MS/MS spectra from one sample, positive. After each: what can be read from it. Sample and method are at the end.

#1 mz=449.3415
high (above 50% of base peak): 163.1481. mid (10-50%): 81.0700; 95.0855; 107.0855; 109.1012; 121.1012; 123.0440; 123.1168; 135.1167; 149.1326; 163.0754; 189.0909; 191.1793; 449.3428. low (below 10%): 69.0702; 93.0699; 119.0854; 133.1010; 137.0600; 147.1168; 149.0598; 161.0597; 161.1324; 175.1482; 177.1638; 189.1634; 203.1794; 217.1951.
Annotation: Tentative composition C31H45O2+. RT 7.6 min.
Fragment ions: m/z 69.0702 C5H9+; m/z 81.0700 C6H9+; m/z 93.0699 C7H9+; m/z 95.0855 C7H11+; m/z 107.0855 C8H11+; m/z 109.1012 C8H13+; m/z 119.0854 C9H11+; m/z 123.0440 C7H7O2+; m/z 123.1168 C9H15+; m/z 133.1010 C10H13+; m/z 137.0600 C8H9O2+; m/z 147.1168 C11H15+; m/z 149.0598 C9H9O2+; m/z 149.1326 C11H17+; m/z 161.0597 C10H9O2+; m/z 161.1324 C12H17+; m/z 163.0754 C10H11O2+; m/z 163.1481 C12H19+; m/z 175.1482 C13H19+; m/z 177.1638 C13H21+; m/z 189.0909 C12H13O2+; m/z 189.1634 C14H21+; m/z 191.1793 C14H23+; m/z 203.1794 C15H23+; m/z 217.1951 C16H25+; m/z 449.3428 C31H45O2+ (precursor)

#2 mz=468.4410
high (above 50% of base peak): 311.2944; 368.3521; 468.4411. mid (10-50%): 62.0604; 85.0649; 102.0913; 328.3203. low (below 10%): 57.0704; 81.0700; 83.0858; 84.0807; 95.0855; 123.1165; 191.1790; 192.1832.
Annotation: Likely CCCCCCCCCCCCCCCCCC(=O)OCCN1C(C)(C)CC(O)CC1(C)C or a close isomer (C29H57NO3, [M+H]+). RT 8.5 min.
Fragment ions: m/z 57.0704 C4H9+; m/z 62.0604 C2H8NO+; m/z 81.0700 C6H9+; m/z 83.0858 C6H11+; m/z 84.0807 C5H10N+; m/z 85.0649 C5H9O+; m/z 95.0855 C7H11+; m/z 102.0913 C5H12NO+; m/z 123.1165 C9H15+; m/z 191.1790 C14H23+; m/z 311.2944 C20H39O2+ (C9H19NO lost); m/z 328.3203 C20H42NO2+ (C9H16O lost); m/z 368.3521 C23H46NO2+ (C6H12O lost); m/z 468.4411 C29H58NO3+ (precursor)
Chance of each structure for C29H57NO3 [M+H]+: CCCCCCCCCCCCCCCCCC(=O)OCCN1C(C)(C)CC(O)CC1(C)C: 0.72; something else: 0.28

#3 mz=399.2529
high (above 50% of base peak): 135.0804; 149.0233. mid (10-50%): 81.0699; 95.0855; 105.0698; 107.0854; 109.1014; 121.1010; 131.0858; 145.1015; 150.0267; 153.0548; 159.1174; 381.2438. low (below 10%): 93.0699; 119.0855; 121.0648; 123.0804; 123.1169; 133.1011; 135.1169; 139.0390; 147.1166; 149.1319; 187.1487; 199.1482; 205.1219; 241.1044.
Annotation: Tentatively CC(=CCCc1ccoc1)CCC=C(C)CCCC(C)=Cc1oc(O)c(C)c1O (C25H34O4, [M+H]+). RT 7.7 min.
Fragment ions: m/z 81.0699 C6H9+; m/z 93.0699 C7H9+; m/z 95.0855 C7H11+; m/z 105.0698 C8H9+; m/z 107.0854 C8H11+; m/z 109.1014 C8H13+; m/z 119.0855 C9H11+; m/z 121.0648 C8H9O+; m/z 123.0804 C8H11O+; m/z 123.1169 C9H15+; m/z 131.0858 C10H11+; m/z 133.1011 C10H13+; m/z 135.0804 C9H11O+; m/z 139.0390 C7H7O3+; m/z 145.1015 C11H13+; m/z 147.1166 C11H15+; m/z 149.0233 C8H5O3+; m/z 149.1319 C11H17+; m/z 153.0548 C8H9O3+; m/z 159.1174 C12H15+; m/z 187.1487 C14H19+; m/z 199.1482 C15H19+; m/z 205.1219 C13H17O2+ (C12H18O2 lost); m/z 381.2438 C25H33O3+ (H2O lost)
Chance of each structure for C25H34O4 [M+H]+: CC(=CCCc1ccoc1)CCC=C(C)CCCC(C)=Cc1oc(O)c(C)c1O: 0.60; something else: 0.40

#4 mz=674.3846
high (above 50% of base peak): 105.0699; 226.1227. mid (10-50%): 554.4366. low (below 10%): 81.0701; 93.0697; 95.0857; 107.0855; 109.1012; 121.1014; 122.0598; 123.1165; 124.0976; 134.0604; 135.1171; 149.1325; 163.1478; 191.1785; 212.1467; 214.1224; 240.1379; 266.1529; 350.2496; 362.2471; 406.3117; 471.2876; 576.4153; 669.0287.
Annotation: Tentative composition C31H53N7NaO8+. This spectrum alone may not be enough to confirm it. RT 7.9 min.
Fragment ions: m/z 81.0701 C6H9+; m/z 95.0857 C7H11+; m/z 105.0699 C8H9+; m/z 107.0855 C8H11+; m/z 109.1012 C8H13+; m/z 123.1165 C9H15+; m/z 134.0604 C8H8NO+; m/z 149.1325 C11H17+; m/z 163.1478 C12H19+; m/z 191.1785 C14H23+; m/z 214.1224 C14H16NO+; m/z 226.1227 C15H16NO+

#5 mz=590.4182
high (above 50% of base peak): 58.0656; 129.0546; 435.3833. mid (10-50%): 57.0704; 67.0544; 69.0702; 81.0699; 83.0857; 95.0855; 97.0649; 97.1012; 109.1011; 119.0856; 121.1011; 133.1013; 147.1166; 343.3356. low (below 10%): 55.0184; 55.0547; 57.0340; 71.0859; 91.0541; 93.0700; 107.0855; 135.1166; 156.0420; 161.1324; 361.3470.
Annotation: A weak lead: LPE 26:2, C31H60NO7P, [M+H]+. RT 8.4 min.
Fragment ions: m/z 55.0184 C3H3O+; m/z 55.0547 C4H7+; m/z 57.0340 C3H5O+; m/z 57.0704 C4H9+; m/z 58.0656 C3H8N+; m/z 67.0544 C5H7+; m/z 69.0702 C5H9+; m/z 71.0859 C5H11+; m/z 81.0699 C6H9+; m/z 83.0857 C6H11+; m/z 91.0541 C7H7+; m/z 93.0700 C7H9+; m/z 95.0855 C7H11+; m/z 97.0649 C6H9O+; m/z 97.1012 C7H13+; m/z 107.0855 C8H11+; m/z 109.1011 C8H13+; m/z 119.0856 C9H11+; m/z 129.0546 C6H9O3+; m/z 133.1013 C10H13+; m/z 147.1166 C11H15+; m/z 156.0420 C3H11NO4P+; m/z 161.1324 C12H17+; m/z 343.3356 C25H43+; m/z 361.3470 C25H45O+; m/z 435.3833 C28H51O3+ (C3H10NO4P lost)

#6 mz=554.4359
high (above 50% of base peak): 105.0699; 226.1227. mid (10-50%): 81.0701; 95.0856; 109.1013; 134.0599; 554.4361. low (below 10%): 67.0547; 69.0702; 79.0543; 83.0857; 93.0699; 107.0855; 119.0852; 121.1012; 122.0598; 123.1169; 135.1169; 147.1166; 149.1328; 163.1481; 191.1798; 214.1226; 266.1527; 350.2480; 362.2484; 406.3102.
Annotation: Ranked ion formulas (unconfirmed): C39H56NO+ (score 0.77, explains 97%). If C39H56NO+: peaks explained: 362.2484 C25H32NO+, 226.1227 C15H16NO+, 214.1226 C14H16NO+, 191.1798 C14H23+, 163.1481 C12H19+, 149.1328 C11H17+, 134.0599 C8H8NO+, 123.1169 C9H15+, 109.1013 C8H13+, 107.0855 C8H11+, 105.0699 C8H9+, 95.0856 C7H11+, 81.0701 C6H9+, 69.0702 C5H9+. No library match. RT 7.9 min.

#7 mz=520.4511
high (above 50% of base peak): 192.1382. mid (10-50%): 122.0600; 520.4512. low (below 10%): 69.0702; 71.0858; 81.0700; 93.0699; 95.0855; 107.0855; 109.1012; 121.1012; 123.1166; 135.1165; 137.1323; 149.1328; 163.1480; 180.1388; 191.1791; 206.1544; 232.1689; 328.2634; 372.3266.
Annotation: C36H58NO+; most likely C36H57NO as [M+H]+. No structure assigned. RT 7.7 min.
Fragment ions: m/z 71.0858 C5H11+; m/z 81.0700 C6H9+; m/z 95.0855 C7H11+; m/z 107.0855 C8H11+; m/z 109.1012 C8H13+; m/z 122.0600 C7H8NO+; m/z 149.1328 C11H17+; m/z 163.1480 C12H19+; m/z 191.1791 C14H23+; m/z 192.1382 C12H18NO+; m/z 232.1689 C15H22NO+; m/z 520.4512 C36H58NO+ (precursor)

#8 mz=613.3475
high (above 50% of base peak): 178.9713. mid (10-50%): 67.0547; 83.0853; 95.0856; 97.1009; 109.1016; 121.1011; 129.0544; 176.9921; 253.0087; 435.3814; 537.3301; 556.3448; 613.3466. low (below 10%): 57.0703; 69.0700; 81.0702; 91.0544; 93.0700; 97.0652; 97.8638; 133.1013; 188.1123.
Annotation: Fragments with one fitting formula: 133.1013 C10H13+, 129.0544 C6H9O3+, 109.1016 C8H13+, 97.1009 C7H13+, 97.0652 C6H9O+, 95.0856 C7H11+, 93.0700 C7H9+, 91.0544 C7H7+, 83.0853 C6H11+, 81.0702 C6H9+, 69.0700 C5H9+, 67.0547 C5H7+, 57.0703 C4H9+. No confident formula. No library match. RT 8.5 min.

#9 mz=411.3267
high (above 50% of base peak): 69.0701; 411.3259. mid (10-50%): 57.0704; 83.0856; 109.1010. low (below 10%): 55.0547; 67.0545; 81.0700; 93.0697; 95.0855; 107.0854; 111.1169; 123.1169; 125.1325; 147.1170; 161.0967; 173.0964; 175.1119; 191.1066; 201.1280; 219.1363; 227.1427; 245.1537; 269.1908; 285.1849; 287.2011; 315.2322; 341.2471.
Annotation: C28H43O2+; most likely C28H42O2 as [M+H]+. No structure assigned. Class: Steroids and steroid derivatives. RT 8.6 min.
Fragment ions: m/z 55.0547 C4H7+; m/z 57.0704 C4H9+; m/z 67.0545 C5H7+; m/z 69.0701 C5H9+; m/z 81.0700 C6H9+; m/z 83.0856 C6H11+; m/z 95.0855 C7H11+; m/z 107.0854 C8H11+; m/z 109.1010 C8H13+; m/z 123.1169 C9H15+; m/z 125.1325 C9H17+; m/z 147.1170 C11H15+; m/z 161.0967 C11H13O+; m/z 173.0964 C12H13O+; m/z 191.1066 C12H15O2+; m/z 201.1280 C14H17O+; m/z 269.1908 C19H25O+ (C9H18O lost); m/z 285.1849 C19H25O2+ (C9H18 lost); m/z 287.2011 C19H27O2+ (C9H16 lost); m/z 315.2322 C21H31O2+ (C7H12 lost); m/z 341.2471 C23H33O2+ (C5H10 lost); m/z 411.3259 C28H43O2+ (precursor)
Chance of each structure for C28H42O2 [M+H]+: CC(C)C(C)C=CC(C)C1CCC2C3=C(CCC21C)C1(C)CCC(O)CC1=CC3=O: 0.35; CC(C)C(C)C=CC(C)C1CCC2C3=CC=C4CC(O)CCC4(C)C3C(=O)CC21C: 0.09; CC(C)C(C)C=CC(C)C1CC(=O)C2=C3CCC4CC(=O)CCC4(C)C3CCC21C: 0.06; something else: 0.50

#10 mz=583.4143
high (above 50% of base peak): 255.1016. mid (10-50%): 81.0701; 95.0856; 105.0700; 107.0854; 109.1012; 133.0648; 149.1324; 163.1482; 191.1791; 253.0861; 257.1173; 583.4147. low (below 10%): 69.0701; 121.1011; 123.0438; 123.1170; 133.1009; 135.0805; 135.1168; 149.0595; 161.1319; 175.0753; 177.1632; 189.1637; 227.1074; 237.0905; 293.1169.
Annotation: Tentative composition C40H55O3+. RT 8.4 min.
Fragment ions: m/z 69.0701 C5H9+; m/z 81.0701 C6H9+; m/z 95.0856 C7H11+; m/z 105.0700 C8H9+; m/z 107.0854 C8H11+; m/z 109.1012 C8H13+; m/z 123.0438 C7H7O2+; m/z 123.1170 C9H15+; m/z 133.0648 C9H9O+; m/z 133.1009 C10H13+; m/z 135.0805 C9H11O+; m/z 149.0595 C9H9O2+; m/z 149.1324 C11H17+; m/z 161.1319 C12H17+; m/z 163.1482 C12H19+; m/z 175.0753 C11H11O2+; m/z 177.1632 C13H21+; m/z 189.1637 C14H21+; m/z 191.1791 C14H23+; m/z 227.1074 C15H15O2+; m/z 237.0905 C16H13O2+; m/z 253.0861 C16H13O3+; m/z 255.1016 C16H15O3+; m/z 257.1173 C16H17O3+; m/z 293.1169 C19H17O3+; m/z 583.4147 C40H55O3+ (precursor)

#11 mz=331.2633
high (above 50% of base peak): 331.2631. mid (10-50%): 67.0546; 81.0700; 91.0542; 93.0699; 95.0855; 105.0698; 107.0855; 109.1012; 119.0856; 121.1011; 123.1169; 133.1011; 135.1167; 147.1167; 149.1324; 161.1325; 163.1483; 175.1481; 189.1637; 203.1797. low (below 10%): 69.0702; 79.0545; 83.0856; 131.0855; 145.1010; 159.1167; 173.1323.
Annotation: A weak lead: FA 22:4;O, C22H36O3, [M+H-H2O]+. RT 8.0 min.
Fragment ions: m/z 67.0546 C5H7+; m/z 69.0702 C5H9+; m/z 79.0545 C6H7+; m/z 81.0700 C6H9+; m/z 83.0856 C6H11+; m/z 91.0542 C7H7+; m/z 93.0699 C7H9+; m/z 95.0855 C7H11+; m/z 105.0698 C8H9+; m/z 107.0855 C8H11+; m/z 109.1012 C8H13+; m/z 119.0856 C9H11+; m/z 123.1169 C9H15+; m/z 131.0855 C10H11+; m/z 133.1011 C10H13+ (C12H22O2 lost); m/z 145.1010 C11H13+ (C11H22O2 lost); m/z 147.1167 C11H15+ (C11H20O2 lost); m/z 149.1324 C11H17+ (C11H18O2 lost); m/z 159.1167 C12H15+ (C10H20O2 lost); m/z 161.1325 C12H17+ (C10H18O2 lost); m/z 163.1483 C12H19+ (C10H16O2 lost); m/z 173.1323 C13H17+ (C9H18O2 lost); m/z 175.1481 C13H19+ (C9H16O2 lost); m/z 189.1637 C14H21+ (C8H14O2 lost); m/z 203.1797 C15H23+ (C7H12O2 lost); m/z 331.2631 C22H35O2+ (precursor)

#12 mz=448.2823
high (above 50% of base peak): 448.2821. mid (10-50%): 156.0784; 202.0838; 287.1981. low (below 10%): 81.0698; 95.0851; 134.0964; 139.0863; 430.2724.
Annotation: C27H39NNaO3+; most likely C27H39NO3 as [M+Na]+. No structure assigned. RT 7.7 min.
Fragment ions: m/z 134.0964 C9H12N+; m/z 156.0784 C9H11NNa+; m/z 202.0838 C10H13NNaO2+; m/z 287.1981 C17H28NaO2+ (C10H11NO lost); m/z 430.2724 C27H37NNaO2+ (H2O lost); m/z 448.2821 C27H39NNaO3+ (precursor)
Chance of each structure for C27H39NO3 [M+Na]+: Spongidepsin, C#CCCCC1CC(C)CCC(C)CC(C)C(=O)N(C)C(Cc2ccccc2)C(=O)O1: 0.26; something else: 0.74

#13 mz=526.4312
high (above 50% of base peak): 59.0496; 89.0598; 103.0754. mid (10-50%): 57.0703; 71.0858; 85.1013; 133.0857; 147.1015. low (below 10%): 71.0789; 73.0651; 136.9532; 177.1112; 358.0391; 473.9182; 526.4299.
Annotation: Tentatively CCCCCCCCCCCCOCCOCCOCCOCCOCCOCCOCCOC or a related isomer (C27H56O8, [M+NH4]+). RT 7.7 min.
Fragment ions: m/z 57.0703 C4H9+; m/z 59.0496 C3H7O+; m/z 71.0858 C5H11+; m/z 73.0651 C4H9O+; m/z 85.1013 C6H13+; m/z 103.0754 C5H11O2+; m/z 147.1015 C7H15O3+; m/z 526.4299 C27H60NO8+ (precursor)
Chance of each structure for C27H56O8 [M+NH4]+: CCCCCCCCCCCCOCCOCCOCCOCCOCCOCCOCCOC: 0.64; CCCCCCCCCCCCOCC(C)OCCOCCOCCOCCOCCOCCO: 0.03; something else: 0.33

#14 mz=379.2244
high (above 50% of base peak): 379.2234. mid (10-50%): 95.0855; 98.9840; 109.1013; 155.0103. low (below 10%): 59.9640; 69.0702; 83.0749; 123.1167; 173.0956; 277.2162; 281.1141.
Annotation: Tentative composition C23H32NaO3+. This ion alone may not settle the call. RT 7.7 min.
Fragment ions: m/z 69.0702 C5H9+; m/z 95.0855 C7H11+; m/z 109.1013 C8H13+; m/z 123.1167 C9H15+; m/z 173.0956 C12H13O+; m/z 277.2162 C18H29O2+ (C5H3NaO lost); m/z 281.1141 C16H18NaO3+ (C7H14 lost); m/z 379.2234 C23H32NaO3+ (precursor)

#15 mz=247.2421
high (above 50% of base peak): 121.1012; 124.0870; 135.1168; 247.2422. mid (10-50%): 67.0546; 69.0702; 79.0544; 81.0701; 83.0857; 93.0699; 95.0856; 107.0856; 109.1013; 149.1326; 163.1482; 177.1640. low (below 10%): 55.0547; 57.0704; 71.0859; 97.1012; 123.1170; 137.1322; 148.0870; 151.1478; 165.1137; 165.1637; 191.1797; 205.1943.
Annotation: The ion is C18H31+. RT 7.8 min.
Fragment ions: m/z 55.0547 C4H7+ (C14H24 lost); m/z 57.0704 C4H9+ (C14H22 lost); m/z 67.0546 C5H7+ (C13H24 lost); m/z 69.0702 C5H9+ (C13H22 lost); m/z 79.0544 C6H7+ (C12H24 lost); m/z 81.0701 C6H9+ (C12H22 lost); m/z 83.0857 C6H11+ (C12H20 lost); m/z 93.0699 C7H9+ (C11H22 lost); m/z 95.0856 C7H11+ (C11H20 lost); m/z 97.1012 C7H13+ (C11H18 lost); m/z 107.0856 C8H11+ (C10H20 lost); m/z 109.1013 C8H13+ (C10H18 lost); m/z 123.1170 C9H15+ (C9H16 lost); m/z 137.1322 C10H17+ (C8H14 lost); m/z 149.1326 C11H17+ (C7H14 lost); m/z 163.1482 C12H19+ (C6H12 lost); m/z 165.1637 C12H21+ (C6H10 lost); m/z 177.1640 C13H21+ (C5H10 lost); m/z 191.1797 C14H23+ (C4H8 lost); m/z 247.2422 C18H31+ (precursor)

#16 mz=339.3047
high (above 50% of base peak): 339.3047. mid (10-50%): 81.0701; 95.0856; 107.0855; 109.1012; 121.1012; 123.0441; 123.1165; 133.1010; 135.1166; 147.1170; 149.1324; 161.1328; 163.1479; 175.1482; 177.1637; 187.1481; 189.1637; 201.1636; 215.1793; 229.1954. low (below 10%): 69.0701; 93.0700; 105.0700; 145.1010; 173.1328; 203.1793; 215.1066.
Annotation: Tentative composition C25H39+. RT 7.8 min.
Fragment ions: m/z 69.0701 C5H9+; m/z 81.0701 C6H9+; m/z 93.0700 C7H9+; m/z 95.0856 C7H11+; m/z 105.0700 C8H9+; m/z 107.0855 C8H11+; m/z 109.1012 C8H13+; m/z 123.1165 C9H15+; m/z 133.1010 C10H13+; m/z 145.1010 C11H13+ (C14H26 lost); m/z 147.1170 C11H15+ (C14H24 lost); m/z 149.1324 C11H17+ (C14H22 lost); m/z 161.1328 C12H17+ (C13H22 lost); m/z 163.1479 C12H19+ (C13H20 lost); m/z 173.1328 C13H17+ (C12H22 lost); m/z 175.1482 C13H19+ (C12H20 lost); m/z 177.1637 C13H21+ (C12H18 lost); m/z 187.1481 C14H19+ (C11H20 lost); m/z 189.1637 C14H21+ (C11H18 lost); m/z 201.1636 C15H21+ (C10H18 lost); m/z 203.1793 C15H23+ (C10H16 lost); m/z 215.1793 C16H23+ (C9H16 lost); m/z 229.1954 C17H25+ (C8H14 lost); m/z 339.3047 C25H39+ (precursor)
Chance of each structure for C25H42O2 [M+H-2H2O]+: CC(=CCCC(C)C1CCC2(C)CC3(O)C(C)CCC3C(C)=CCC12)CO: 0.11; CC(=CCCC(C)C1(O)CCC(C)=CCC=C(C)CCC=C(C)CC1)CO: 0.04; something else: 0.85

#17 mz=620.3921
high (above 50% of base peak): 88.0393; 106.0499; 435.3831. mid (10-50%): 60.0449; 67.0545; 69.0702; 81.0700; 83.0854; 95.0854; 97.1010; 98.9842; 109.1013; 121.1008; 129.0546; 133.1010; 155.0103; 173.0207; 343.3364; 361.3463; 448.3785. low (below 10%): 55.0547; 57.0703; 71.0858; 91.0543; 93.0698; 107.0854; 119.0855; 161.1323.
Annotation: Ranked ion formulas (unconfirmed): C31H59NO9P+ (score 0.78, explains 100%). If right, neutral C31H58NO9P, [M+H]+. If C31H59NO9P+: main product ions: 448.3785 C28H50NO3+, 435.3831 C28H51O3+, 361.3463 C25H45O+, 343.3364 C25H43+, 173.0207 C3H10O6P+, 161.1323 C12H17+, 155.0103 C3H8O5P+, 133.1010 C10H13+, 129.0546 C6H9O3+, 119.0855 C9H11+, 109.1013 C8H13+, 107.0854 C8H11+, 106.0499 C3H8NO3+, 98.9842 H4O4P+, 97.1010 C7H13+, 95.0854 C7H11+, 93.0698 C7H9+, 91.0543 C7H7+, 88.0393 C3H6NO2+, 83.0854 C6H11+, 81.0700 C6H9+, 71.0858 C5H11+, 69.0702 C5H9+, 67.0545 C5H7+, 60.0449 C2H6NO+, 57.0703 C4H9+, 55.0547 C4H7+. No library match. RT 8.1 min.

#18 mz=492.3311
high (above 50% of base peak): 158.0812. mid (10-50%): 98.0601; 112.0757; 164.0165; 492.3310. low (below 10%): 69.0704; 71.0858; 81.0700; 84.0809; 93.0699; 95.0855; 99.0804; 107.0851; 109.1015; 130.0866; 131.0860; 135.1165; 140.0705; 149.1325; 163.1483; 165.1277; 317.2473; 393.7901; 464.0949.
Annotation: Ranked ion formulas (unconfirmed): C28H46NO6+ (score 0.78, explains 93%). If C28H46NO6+: assigned ions: 317.2473 C21H33O2+, 165.1277 C11H17O+, 158.0812 C7H12NO3+, 130.0866 C6H12NO2+, 112.0757 C6H10NO+, 98.0601 C5H8NO+, 81.0700 C6H9+. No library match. RT 7.6 min.

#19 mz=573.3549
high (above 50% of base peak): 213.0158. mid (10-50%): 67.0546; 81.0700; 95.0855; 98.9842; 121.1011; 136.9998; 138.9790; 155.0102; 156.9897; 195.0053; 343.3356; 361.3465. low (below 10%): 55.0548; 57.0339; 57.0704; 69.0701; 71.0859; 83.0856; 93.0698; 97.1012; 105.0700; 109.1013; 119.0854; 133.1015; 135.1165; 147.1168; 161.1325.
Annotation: Fragments with one fitting formula: 147.1168 C11H15+, 133.1015 C10H13+, 119.0854 C9H11+, 109.1013 C8H13+, 97.1012 C7H13+, 95.0855 C7H11+, 83.0856 C6H11+, 81.0700 C6H9+, 71.0859 C5H11+, 67.0546 C5H7+. Ranked ion formulas (unconfirmed): C30H54O8P+ (score 0.45, explains 100%). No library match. RT 8.5 min.

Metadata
Source given for the study: environmental samples
MS platform: Q Exactive
Method: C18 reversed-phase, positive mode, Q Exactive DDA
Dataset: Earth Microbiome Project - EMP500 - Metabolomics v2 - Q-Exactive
